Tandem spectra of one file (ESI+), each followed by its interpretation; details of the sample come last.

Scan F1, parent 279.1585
149.023 100 C8H5O3+ (C8H18O lost)
Assignment: C16H23O4+; most likely C16H22O4 as [M+H]+. No structure assigned. Class: Benzene and substituted derivatives. Retention time: 406 s.
Structure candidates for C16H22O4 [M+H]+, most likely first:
Dibutyl phthalate, CCCCOC(=O)c1ccccc1C(=O)OCCCC, p=0.30
Octyl hydrogen phthalate, CCCCCCCCOC(=O)c1ccccc1C(=O)O, p=0.08
Diisobutyl phthalate, CC(C)COC(=O)c1ccccc1C(=O)OCC(C)C, p=0.06
none of these, p=0.56

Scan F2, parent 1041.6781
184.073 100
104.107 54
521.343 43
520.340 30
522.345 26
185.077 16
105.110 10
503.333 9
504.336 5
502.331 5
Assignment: Ion formula probably C52H101N2O14P2+. The selected precursor is its M+2 isotope peak. Retention time: 412 s.

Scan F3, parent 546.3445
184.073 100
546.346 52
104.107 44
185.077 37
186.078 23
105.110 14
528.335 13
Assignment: Losses from the precursor: H2O to 528.335. By mass alone: 104.107 C5H14NO+. No formula scored well. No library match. Retention time: 401 s.

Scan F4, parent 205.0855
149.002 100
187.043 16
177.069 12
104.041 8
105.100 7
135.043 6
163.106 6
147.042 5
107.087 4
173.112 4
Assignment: Ion formula C12H13O3+; adduct and structure open. This scan alone may not settle the call. Much of the strong signal is not assigned to this ion. Retention time: 437 s.

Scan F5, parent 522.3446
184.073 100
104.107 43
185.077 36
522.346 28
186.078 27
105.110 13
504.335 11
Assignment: A weak lead: LPC 18:2, C26H50NO7P, [M+H]+. The selected precursor is its M+2 isotope peak. Retention time: 407 s.

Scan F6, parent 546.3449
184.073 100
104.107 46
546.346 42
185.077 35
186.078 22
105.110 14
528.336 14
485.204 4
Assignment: Losses from the precursor: H2O to 528.336. By mass alone: 104.107 C5H14NO+. No formula scored well. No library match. Retention time: 408 s.

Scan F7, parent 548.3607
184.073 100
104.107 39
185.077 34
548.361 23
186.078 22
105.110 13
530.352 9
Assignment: A weak lead: LPC 20:3, C28H52NO7P, [M+H]+. The selected precursor is its M+2 isotope peak. Retention time: 436 s.

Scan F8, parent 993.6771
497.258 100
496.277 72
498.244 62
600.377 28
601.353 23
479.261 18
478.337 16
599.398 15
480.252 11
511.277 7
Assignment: Ion formula C48H101N2O14P2+; adduct and structure open. The selected precursor is its M+2 isotope peak. Retention time: 451 s.

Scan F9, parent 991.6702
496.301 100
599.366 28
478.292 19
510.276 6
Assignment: Ion formula C48H101N2O14P2+; adduct and structure open. This scan alone may not settle the call. Retention time: 457 s.

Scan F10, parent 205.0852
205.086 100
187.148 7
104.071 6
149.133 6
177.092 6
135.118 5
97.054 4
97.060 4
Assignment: Ion formula probably C12H13O3+. This scan alone may not settle the call. Retention time: 415 s.

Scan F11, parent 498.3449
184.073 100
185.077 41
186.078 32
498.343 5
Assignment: Ion formula probably C24H51NO7P+. The selected precursor is its M+2 isotope peak. Retention time: 434 s.

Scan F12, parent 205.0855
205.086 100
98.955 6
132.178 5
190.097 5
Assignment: Ion formula probably C12H13O3+. Retention time: 401 s.

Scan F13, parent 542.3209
483.248 100 C23H41NaO7P+ (C3H9N lost)
104.107 40 C5H14NO+
542.322 21 precursor
146.982 6 C2H5NaO4P+
Assignment: C26H50NNaO7P+; most likely C26H50NO7P as [M+Na]+. No structure assigned. Class: Glycerophospholipids. Retention time: 406 s.

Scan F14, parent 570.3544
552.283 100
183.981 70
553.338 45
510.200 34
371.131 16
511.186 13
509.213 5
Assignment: Ion formula probably C30H53NO7P+. This scan alone may not settle the call. Much of the strong signal is not assigned to this ion. Retention time: 424 s.

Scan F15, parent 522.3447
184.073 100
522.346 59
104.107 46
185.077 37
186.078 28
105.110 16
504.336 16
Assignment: Ion formula probably C26H51NO7P+. The selected precursor is its M+2 isotope peak. Retention time: 417 s.

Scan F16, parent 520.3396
184.073 100 C5H15NO4P+
104.107 41 C5H14NO+
520.340 41 precursor
502.330 11 C26H49NO6P+ (H2O lost)
461.255 4
Assignment: C26H51NO7P+; most likely C26H50NO7P as [M+H]+. No structure assigned. Class: Glycerophospholipids. Retention time: 443 s.

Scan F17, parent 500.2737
457.233 100 C21H39NaO7P+ (C2H5N lost)
439.222 12 C21H37NaO6P+ (C2H7NO lost)
337.274 7 C21H37O3+ (C2H7NNaO4P lost)
Assignment: A weak lead: LPE 18:2, C23H44NO7P, [M+Na]+. Retention time: 423 s.

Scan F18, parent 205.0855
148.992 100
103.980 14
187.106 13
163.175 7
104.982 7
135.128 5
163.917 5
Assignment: Ion formula probably C12H13O3+. This scan alone may not settle the call. Much of the strong signal is not assigned to this ion. Retention time: 423 s.

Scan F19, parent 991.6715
496.411 100 C26H59NO5P+
599.379 33
478.357 27
497.234 14
510.322 10 C31H44NO5+
600.346 5
Assignment: Ion formula C48H101N2O14P2+; adduct and structure open. This scan alone may not settle the call. Retention time: 448 s.

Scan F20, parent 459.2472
459.248 100 precursor
146.982 33 C2H5NaO4P+
313.274 26 C19H37O3+ (C2H4NaO4P lost)
415.222 4 C19H37NaO6P+ (C2H4O lost)
Assignment: Tentatively C=COP(=O)(O)OCC(O)COC(=O)CCCCCCCCCCCCCCC or a related isomer (C21H41O7P, [M+Na]+). Class: Glycerophospholipids. Retention time: 453 s.
Structure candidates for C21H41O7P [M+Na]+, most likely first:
C=COP(=O)(O)OCC(O)COC(=O)CCCCCCCCCCCCCCC, p=0.25
CCCCCCCCCCCCCCCC(=O)OCC(O)COP1(=O)OCCO1 (in silico), p=0.10
none of these, p=0.65

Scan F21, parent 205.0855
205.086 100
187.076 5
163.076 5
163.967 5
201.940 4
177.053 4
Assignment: C12H13O3+; most likely C12H12O3 as [M+H]+. No structure assigned. Retention time: 436 s.

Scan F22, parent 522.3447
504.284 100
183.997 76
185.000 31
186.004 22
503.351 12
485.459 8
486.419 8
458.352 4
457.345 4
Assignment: Ion formula probably C26H51NO7P+. The selected precursor is its M+2 isotope peak. Retention time: 401 s.

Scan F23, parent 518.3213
459.248 100 C21H41NaO7P+ (C3H9N lost)
146.982 90 C2H5NaO4P+
313.274 60 C19H37O3+
518.323 21 precursor
104.107 7 C5H14NO+
Assignment: A weak lead: LPC 16:0, C24H50NO7P, [M+Na]+. Retention time: 441 s.

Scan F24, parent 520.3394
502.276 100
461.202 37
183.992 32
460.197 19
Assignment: Ion formula C26H51NO7P+; adduct and structure open. This scan alone may not settle the call. Much of the strong signal is not assigned to this ion. Retention time: 433 s.

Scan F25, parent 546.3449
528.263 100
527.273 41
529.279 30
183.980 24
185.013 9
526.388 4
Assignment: Ion formula probably C28H51NO7P+. The selected precursor is its M+2 isotope peak. Retention time: 409 s.

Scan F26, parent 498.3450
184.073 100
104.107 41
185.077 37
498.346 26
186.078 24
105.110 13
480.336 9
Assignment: Ion formula C24H51NO7P+; adduct and structure open. Class: Glycerophospholipids. The selected precursor is its M+2 isotope peak. Retention time: 448 s.

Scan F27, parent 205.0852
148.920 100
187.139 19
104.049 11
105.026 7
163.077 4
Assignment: Ion formula probably C12H13O3+. This scan alone may not settle the call. Much of the strong signal is not assigned to this ion. Retention time: 415 s.

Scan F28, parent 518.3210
146.982 100 C2H5NaO4P+
459.248 97 C21H41NaO7P+ (C3H9N lost)
313.274 67 C19H37O3+
518.322 22 precursor
Assignment: A weak lead: LPC 16:0, C24H50NO7P, [M+Na]+. Retention time: 432 s.

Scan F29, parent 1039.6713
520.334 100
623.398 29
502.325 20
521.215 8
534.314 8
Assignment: Ion formula probably C52H101N2O14P2+. This scan alone may not settle the call. Much of the strong signal is not assigned to this ion. Retention time: 410 s.

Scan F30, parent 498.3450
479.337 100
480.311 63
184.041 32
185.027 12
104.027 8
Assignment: Ion formula probably C24H51NO7P+. Class: Glycerophospholipids. The selected precursor is its M+2 isotope peak. Retention time: 448 s.

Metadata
Source: Homo sapiens
Acquired on: LTQ Velos ETD
Run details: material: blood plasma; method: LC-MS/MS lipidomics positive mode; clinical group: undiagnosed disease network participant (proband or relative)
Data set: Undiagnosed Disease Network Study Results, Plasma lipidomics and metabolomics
